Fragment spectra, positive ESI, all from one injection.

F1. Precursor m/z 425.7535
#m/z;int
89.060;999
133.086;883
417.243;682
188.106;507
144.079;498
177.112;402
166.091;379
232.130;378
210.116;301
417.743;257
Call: By mass alone: 89.060 C4H9O2+. No confident formula. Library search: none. RT = 3.3 min

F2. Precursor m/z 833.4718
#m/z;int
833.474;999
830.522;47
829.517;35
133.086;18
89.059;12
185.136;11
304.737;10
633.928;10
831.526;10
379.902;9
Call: Ion formula probably C36H74NaO19+. Another ion of the same compound would help confirm this. RT = 3.3 min

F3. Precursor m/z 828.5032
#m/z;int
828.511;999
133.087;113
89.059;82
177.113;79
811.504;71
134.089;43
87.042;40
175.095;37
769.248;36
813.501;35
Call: By mass alone: 89.059 C4H9O2+. No confident formula. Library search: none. RT = 3.3 min

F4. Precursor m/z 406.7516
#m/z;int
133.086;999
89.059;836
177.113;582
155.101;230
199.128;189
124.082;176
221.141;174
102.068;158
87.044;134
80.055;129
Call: By mass alone: 89.059 C4H9O2+, 87.044 C4H7O2+. No confident formula. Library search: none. RT = 3.3 min

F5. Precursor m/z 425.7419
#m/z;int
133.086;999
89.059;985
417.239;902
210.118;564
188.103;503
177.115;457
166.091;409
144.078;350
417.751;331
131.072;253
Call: By mass alone: 89.059 C4H9O2+. No confident formula. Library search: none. RT = 3.3 min

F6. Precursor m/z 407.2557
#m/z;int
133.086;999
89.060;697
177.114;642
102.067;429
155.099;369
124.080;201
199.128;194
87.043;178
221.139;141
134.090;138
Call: By mass alone: 89.060 C4H9O2+, 87.043 C4H7O2+. No confident formula. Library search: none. RT = 3.3 min

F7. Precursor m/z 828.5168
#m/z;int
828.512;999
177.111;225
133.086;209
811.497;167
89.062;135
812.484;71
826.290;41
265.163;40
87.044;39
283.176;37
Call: Ion formula probably C36H78NO19+. RT = 3.3 min

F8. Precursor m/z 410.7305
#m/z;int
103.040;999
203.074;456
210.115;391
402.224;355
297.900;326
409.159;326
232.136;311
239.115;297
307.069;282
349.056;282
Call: By mass alone: 103.040 C4H7O3+. No confident formula. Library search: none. RT = 3.3 min

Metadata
Source: Homo sapiens
Instrument: maXis impact HD
Run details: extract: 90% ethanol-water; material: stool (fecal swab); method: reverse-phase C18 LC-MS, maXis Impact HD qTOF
Project: American Gut Phase 1 - Metabolomics
